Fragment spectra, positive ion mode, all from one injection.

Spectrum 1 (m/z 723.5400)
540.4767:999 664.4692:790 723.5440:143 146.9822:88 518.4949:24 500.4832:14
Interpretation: A weak lead: SM 34:2;O2, C39H77N2O6P, [M+Na]+. tR 16.5 min.
Fragment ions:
146.9822: C2H5NaO4P+
664.4692: C36H68NNaO6P+ (loss of C3H9N)
723.5440: precursor

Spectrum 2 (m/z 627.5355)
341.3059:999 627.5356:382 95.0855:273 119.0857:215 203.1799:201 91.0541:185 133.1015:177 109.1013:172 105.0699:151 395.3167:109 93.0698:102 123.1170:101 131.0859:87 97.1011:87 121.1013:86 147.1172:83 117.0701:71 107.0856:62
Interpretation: Tentative composition C41H71O4+. tR 16.9 min.
Fragment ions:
91.0541: C7H7+
93.0698: C7H9+
95.0855: C7H11+
97.1011: C7H13+
105.0699: C8H9+
107.0856: C8H11+
109.1013: C8H13+
117.0701: C9H9+
119.0857: C9H11+
121.1013: C9H13+
123.1170: C9H15+
131.0859: C10H11+
133.1015: C10H13+
147.1172: C11H15+
203.1799: C15H23+
341.3059: C21H41O3+
395.3167: C24H43O4+
627.5356: precursor

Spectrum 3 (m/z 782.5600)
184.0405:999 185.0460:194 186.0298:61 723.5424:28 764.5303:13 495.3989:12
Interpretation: A weak lead: PC 36:5, C44H78NO8P, [M+H]+. What was isolated is the M+2 isotope of that ion. tR 16.9 min.

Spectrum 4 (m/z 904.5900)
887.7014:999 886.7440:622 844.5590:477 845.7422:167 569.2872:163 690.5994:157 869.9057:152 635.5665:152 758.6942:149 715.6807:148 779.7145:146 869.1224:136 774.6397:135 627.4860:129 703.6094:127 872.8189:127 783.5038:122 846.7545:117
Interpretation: Tentative composition C47H87NO13P+. tR 17.1 min.

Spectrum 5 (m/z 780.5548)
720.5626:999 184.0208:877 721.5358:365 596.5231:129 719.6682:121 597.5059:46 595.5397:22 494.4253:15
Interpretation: Tentative composition C44H79NO8P+. tR 17.1 min.

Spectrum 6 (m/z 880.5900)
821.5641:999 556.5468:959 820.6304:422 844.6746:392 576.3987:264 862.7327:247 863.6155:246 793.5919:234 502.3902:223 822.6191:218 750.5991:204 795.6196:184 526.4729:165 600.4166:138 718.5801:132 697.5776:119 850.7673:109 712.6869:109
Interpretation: Tentative composition C45H87NO13P+. A better scan would help confirm this. tR 17.3 min.

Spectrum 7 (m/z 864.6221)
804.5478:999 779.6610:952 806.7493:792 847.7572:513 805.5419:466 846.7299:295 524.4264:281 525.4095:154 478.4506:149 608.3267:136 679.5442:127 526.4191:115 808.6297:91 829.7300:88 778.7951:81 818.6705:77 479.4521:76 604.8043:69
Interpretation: Tentative composition C46H90NO11S+. A better scan would help confirm this. tR 17.4 min.

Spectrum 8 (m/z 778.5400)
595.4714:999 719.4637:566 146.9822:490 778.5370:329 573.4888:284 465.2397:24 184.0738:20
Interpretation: Tentative composition C42H78NNaO8P+. tR 17.5 min.
Fragment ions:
146.9822: C2H5NaO4P+
719.4637: C39H69NaO8P+ (loss of C3H9N)
778.5370: precursor

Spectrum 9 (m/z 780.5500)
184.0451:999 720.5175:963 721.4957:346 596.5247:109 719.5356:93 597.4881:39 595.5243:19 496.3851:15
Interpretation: Tentative composition C44H79NO8P+. Much of the strong signal is not assigned to this ion. tR 17.6 min.

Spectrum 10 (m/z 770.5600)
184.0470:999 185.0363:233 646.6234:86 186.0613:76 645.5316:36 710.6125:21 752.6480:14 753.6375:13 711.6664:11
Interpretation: Tentative composition C43H79NO8P+. What was isolated is the M+2 isotope of that ion. tR 17.7 min.

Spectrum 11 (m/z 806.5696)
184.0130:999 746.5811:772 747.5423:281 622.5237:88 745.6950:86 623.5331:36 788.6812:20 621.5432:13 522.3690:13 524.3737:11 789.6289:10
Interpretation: Tentative composition C46H81NO8P+. A better scan would help confirm this. tR 17.9 min.

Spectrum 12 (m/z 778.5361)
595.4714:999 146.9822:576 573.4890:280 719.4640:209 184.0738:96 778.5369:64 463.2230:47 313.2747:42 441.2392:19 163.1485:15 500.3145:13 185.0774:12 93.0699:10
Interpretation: Tentative composition C42H78NNaO8P+. tR 18.0 min.
Fragment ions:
146.9822: C2H5NaO4P+
313.2747: C19H37O3+
463.2230: C23H37NaO6P+
719.4640: C39H69NaO8P+ (loss of C3H9N)
778.5369: precursor

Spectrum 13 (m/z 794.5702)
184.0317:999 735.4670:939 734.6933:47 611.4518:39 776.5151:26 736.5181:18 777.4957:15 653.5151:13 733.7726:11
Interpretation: Tentative composition C45H81NO8P+. tR 18.0 min.

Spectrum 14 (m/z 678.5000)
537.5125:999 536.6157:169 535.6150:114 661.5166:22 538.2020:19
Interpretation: Reads as inorganic or metal-containing ion. tR 18.1 min.

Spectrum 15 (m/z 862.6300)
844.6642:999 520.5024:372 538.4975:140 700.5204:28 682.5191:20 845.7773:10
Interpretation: Tentative composition C46H88NO13+. A better scan would help confirm this. Much of the strong signal is not assigned to this ion. tR 18.3 min.

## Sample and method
MS platform: LTQ Velos ETD
This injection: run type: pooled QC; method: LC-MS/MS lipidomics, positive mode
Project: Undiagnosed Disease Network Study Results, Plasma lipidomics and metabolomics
